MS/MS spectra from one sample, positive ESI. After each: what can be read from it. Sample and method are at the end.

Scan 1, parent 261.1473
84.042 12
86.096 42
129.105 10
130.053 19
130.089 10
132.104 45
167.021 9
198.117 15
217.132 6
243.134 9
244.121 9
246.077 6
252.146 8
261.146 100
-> Tentatively gamma-Glutamylleucine, CC(C)CC(NC(=O)CCC(N)C(=O)O)C(=O)O or a related isomer (C11H20N2O5, [M+H]+). Retention 115 s.
Fragment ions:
86.096 C5H12N+
129.105 C6H13N2O+
130.089 C6H12NO2+
132.104 C6H14NO2+
243.134 C11H19N2O4+ loss of H2O
244.121 C11H18NO5+ loss of NH3
261.146 C11H21N2O5+ precursor
Chance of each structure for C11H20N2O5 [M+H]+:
gamma-Glutamylleucine, CC(C)CC(NC(=O)CCC(N)C(=O)O)C(=O)O: 0.42
gamma-Glu-Ile, CCC(C)C(NC(=O)CCC(N)C(=O)O)C(=O)O: 0.23
2-[[(4S)-4-amino-4-carboxybutanoyl]amino]hexanoic acid, CCCCC(NC(=O)CCC(N)C(=O)O)C(=O)O: 0.10
other: 0.25

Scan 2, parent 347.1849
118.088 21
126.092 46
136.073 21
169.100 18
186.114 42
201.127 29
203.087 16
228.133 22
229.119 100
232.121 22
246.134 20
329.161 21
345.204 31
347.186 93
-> Neutral losses: C6H10O4 to 201.127. Fragments with one fitting formula: 118.088 C5H12NO2+. Retention 115 s.

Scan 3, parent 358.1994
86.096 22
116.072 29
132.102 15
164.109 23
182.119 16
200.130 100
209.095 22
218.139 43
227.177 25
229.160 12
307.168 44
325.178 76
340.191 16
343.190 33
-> Best ion formula, uncertain: C16H28N3O6+. A better scan would help confirm this. Retention 116 s.
Fragment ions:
86.096 C5H12N+
116.072 C5H10NO2+
132.102 C6H14NO2+
164.109 C10H14NO+
182.119 C10H16NO2+
200.130 C10H18NO3+
209.095 C10H13N2O3+
218.139 C10H20NO4+
227.177 C12H23N2O2+
340.191 C16H26N3O5+ loss of H2O
Chance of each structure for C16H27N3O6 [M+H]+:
Pro-Glu-Ile, CCC(C)C(NC(=O)C(CCC(=O)O)NC(=O)C1CCCN1)C(=O)O: 0.11
other: 0.89

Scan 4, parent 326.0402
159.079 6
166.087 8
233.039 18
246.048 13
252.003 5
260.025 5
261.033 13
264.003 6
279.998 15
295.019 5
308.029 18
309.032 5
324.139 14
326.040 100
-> [M+H]+ of C11H11N5O3S2, probably Urothion, CSc1c(C(O)CO)sc2nc3nc(N)[nH]c(=O)c3nc12. Retention 116 s.
Fragment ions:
166.087 C9H12NO2+
252.003 C8H6N5OS2+ loss of C3H6O2
260.025 C10H6N5O2S+ loss of CH6OS
264.003 C9H6N5OS2+ (*c1sc2nc3nc(N)[nH]c(=O)c3nc2c1SC)
279.998 C9H6N5O2S2+ loss of C2H6O
308.029 C11H10N5O2S2+ loss of H2O
326.040 C11H12N5O3S2+ precursor
Chance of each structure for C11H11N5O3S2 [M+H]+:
Urothion, CSc1c(C(O)CO)sc2nc3nc(N)[nH]c(=O)c3nc12: 0.75
other: 0.25

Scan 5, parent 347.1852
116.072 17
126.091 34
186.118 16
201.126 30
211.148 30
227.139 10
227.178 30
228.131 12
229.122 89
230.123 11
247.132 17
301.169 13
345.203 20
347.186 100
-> Neutral losses: C6H10O4 to 201.126. Fragments with one fitting formula: 116.072 C5H10NO2+. Retention 116 s.

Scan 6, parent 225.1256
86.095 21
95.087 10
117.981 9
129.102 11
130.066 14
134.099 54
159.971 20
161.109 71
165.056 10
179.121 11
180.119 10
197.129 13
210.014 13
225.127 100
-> Best ion formula, uncertain: C11H17N2O3+. A better scan would help confirm this. Retention 116 s.
Fragment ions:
86.095 C5H12N+
95.087 C7H11+
129.102 C6H13N2O+ loss of C5H4O2
130.066 C9H8N+ loss of C2H9NO3
134.099 C9H12N+ loss of C2H5NO3
161.109 C10H13N2+ loss of CH2O2 + H2O
165.056 C9H9O3+ loss of C2H8N2
179.121 C10H15N2O+ loss of CH2O2
197.129 C10H17N2O2+ loss of CO
225.127 C11H17N2O3+ precursor

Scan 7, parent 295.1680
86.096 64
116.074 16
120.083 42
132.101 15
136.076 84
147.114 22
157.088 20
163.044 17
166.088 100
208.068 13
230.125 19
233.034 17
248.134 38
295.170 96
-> C15H23N2O4+; most likely C15H22N2O4 as [M+H]+. No structure assigned. A better scan would help confirm this. Retention 117 s.
Fragment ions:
86.096 C5H12N+
120.083 C8H10N+
132.101 C6H14NO2+
136.076 C8H10NO+
147.114 C6H15N2O2+
157.088 C8H13O3+
166.088 C9H12NO2+
295.170 C15H23N2O4+ precursor

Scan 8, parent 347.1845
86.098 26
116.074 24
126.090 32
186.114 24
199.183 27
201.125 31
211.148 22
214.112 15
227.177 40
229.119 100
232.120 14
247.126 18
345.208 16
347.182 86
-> Neutral losses: C6H10O4 to 201.125. Fragments with one fitting formula: 86.098 C5H12N+. Possible markers: 86.098 (leucine or isoleucine immonium). Retention 117 s.

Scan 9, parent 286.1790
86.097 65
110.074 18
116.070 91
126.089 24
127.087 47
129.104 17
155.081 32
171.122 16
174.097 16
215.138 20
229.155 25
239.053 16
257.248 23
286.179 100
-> Best ion formula, uncertain: C13H24N3O4+. Retention 118 s.

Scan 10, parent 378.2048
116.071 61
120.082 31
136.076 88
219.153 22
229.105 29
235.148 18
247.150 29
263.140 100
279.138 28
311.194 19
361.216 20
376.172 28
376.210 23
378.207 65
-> Best ion formula, uncertain: C19H28N3O5+. Retention 119 s.
Fragment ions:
116.071 C5H10NO2+
120.082 C8H10N+
136.076 C8H10NO+
219.153 C13H19N2O+
229.105 C18H13+
263.140 C14H19N2O3+
279.138 C14H19N2O4+ loss of C5H9NO
378.207 C19H28N3O5+ precursor
Chance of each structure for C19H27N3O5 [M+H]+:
Val-Tyr-Pro, CC(C)C(N)C(=O)NC(Cc1ccc(O)cc1)C(=O)N1CCCC1C(=O)O: 0.31
Tyr-Val-Pro, CC(C)C(NC(=O)C(N)Cc1ccc(O)cc1)C(=O)N1CCCC1C(=O)O: 0.09
other: 0.60

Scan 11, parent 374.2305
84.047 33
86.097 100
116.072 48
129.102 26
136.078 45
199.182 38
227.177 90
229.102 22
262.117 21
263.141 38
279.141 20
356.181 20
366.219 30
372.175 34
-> Fragments with one fitting formula: 116.072 C5H10NO2+, 86.097 C5H12N+, 84.047 C4H6NO+. Possible markers: 86.097 (leucine or isoleucine immonium), 84.047 (glutamate or glutamine fragment). Retention 119 s.

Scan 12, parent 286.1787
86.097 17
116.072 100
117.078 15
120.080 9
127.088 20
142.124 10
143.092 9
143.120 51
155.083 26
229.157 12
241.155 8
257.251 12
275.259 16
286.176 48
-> C13H24N3O4+; most likely C13H23N3O4 as [M+H]+. No structure assigned. Retention 119 s.
Fragment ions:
86.097 C5H12N+
116.072 C5H10NO2+
120.080 C8H10N+
127.088 C6H11N2O+
142.124 C8H16NO+
143.120 C7H15N2O+
155.083 C7H11N2O2+
229.157 C11H21N2O3+ loss of C2H3NO
241.155 C12H21N2O3+ loss of CH3NO
286.176 C13H24N3O4+ precursor
Chance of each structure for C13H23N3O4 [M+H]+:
CC(C)CC(N)C(=O)NCC(=O)N1CCCC1C(=O)O: 0.15
Ile-Gly-Pro, CCC(C)C(N)C(=O)NCC(=O)N1CCCC1C(=O)O: 0.14
Gly-Leu-Pro, CC(C)CC(NC(=O)CN)C(=O)N1CCCC1C(=O)O: 0.08
Gly-Ile-Pro, CCC(C)C(NC(=O)CN)C(=O)N1CCCC1C(=O)O: 0.06
Ala-Val-Pro, CC(N)C(=O)NC(C(=O)N1CCCC1C(=O)O)C(C)C: 0.06
other: 0.51

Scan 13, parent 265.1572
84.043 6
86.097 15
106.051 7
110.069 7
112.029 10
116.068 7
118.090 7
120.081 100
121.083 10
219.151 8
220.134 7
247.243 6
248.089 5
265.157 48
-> C14H21N2O3+; most likely C14H20N2O3 as [M+H]+. No structure assigned. Likely class: Carboxylic acids and derivatives. Retention 120 s.
Fragment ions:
86.097 C5H12N+
106.051 C3H8NO3+
120.081 C8H10N+
219.151 C13H19N2O+ loss of CH2O2
220.134 C13H18NO2+ loss of CH3NO
265.157 C14H21N2O3+ precursor
Chance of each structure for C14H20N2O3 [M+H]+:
Phenylalanylvaline, CC(C)C(NC(=O)C(N)Cc1ccccc1)C(=O)O: 0.14
other: 0.86

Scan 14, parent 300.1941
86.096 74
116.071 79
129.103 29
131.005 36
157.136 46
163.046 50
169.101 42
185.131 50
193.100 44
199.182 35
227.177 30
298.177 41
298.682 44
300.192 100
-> C14H26N3O4+; most likely C14H25N3O4 as [M+H]+. No structure assigned. A better scan would help confirm this. Retention 120 s.
Fragment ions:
86.096 C5H12N+
116.071 C5H10NO2+
129.103 C6H13N2O+
157.136 C8H17N2O+
169.101 C13H13+
185.131 C9H17N2O2+
199.182 C11H23N2O+
227.177 C12H23N2O2+ loss of C2H3NO2
300.192 C14H26N3O4+ precursor
Chance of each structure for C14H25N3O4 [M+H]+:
Leu-Ala-Pro, CC(C)CC(N)C(=O)NC(C)C(=O)N1CCCC1C(=O)O: 0.13
Ile-Ala-Pro, CCC(C)C(N)C(=O)NC(C)C(=O)N1CCCC1C(=O)O: 0.13
Ala-Leu-Pro, CC(C)CC(NC(=O)C(C)N)C(=O)N1CCCC1C(=O)O: 0.09
Ala-Ile-Pro, CCC(C)C(NC(=O)C(C)N)C(=O)N1CCCC1C(=O)O: 0.08
other: 0.57

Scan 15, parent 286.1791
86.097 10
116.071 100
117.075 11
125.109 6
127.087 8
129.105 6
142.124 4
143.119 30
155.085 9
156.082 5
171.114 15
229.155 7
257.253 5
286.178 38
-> C13H24N3O4+; most likely C13H23N3O4 as [M+H]+. No structure assigned. Retention 120 s.
Fragment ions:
86.097 C5H12N+
116.071 C5H10NO2+
125.109 C7H13N2+
127.087 C6H11N2O+
129.105 C6H13N2O+
142.124 C8H16NO+
143.119 C7H15N2O+
155.085 C12H11+
156.082 C11H10N+
171.114 C8H15N2O2+
229.155 C11H21N2O3+ loss of C2H3NO
286.178 C13H24N3O4+ precursor
Chance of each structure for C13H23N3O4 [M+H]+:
Ile-Gly-Pro, CCC(C)C(N)C(=O)NCC(=O)N1CCCC1C(=O)O: 0.14
Gly-Leu-Pro, CC(C)CC(NC(=O)CN)C(=O)N1CCCC1C(=O)O: 0.13
CC(C)CC(N)C(=O)NCC(=O)N1CCCC1C(=O)O: 0.12
Gly-Ile-Pro, CCC(C)C(NC(=O)CN)C(=O)N1CCCC1C(=O)O: 0.09
Ala-Val-Pro, CC(N)C(=O)NC(C(=O)N1CCCC1C(=O)O)C(C)C: 0.09
other: 0.43

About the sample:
Source: Mus musculus
Acquired on: maXis
Preparation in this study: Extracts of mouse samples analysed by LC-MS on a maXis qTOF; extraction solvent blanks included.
Sample: genotype: Cd8a knockout; model: MUP-uPA
Project: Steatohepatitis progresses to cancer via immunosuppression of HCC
Keywords: HCC, NAFLD, NASH
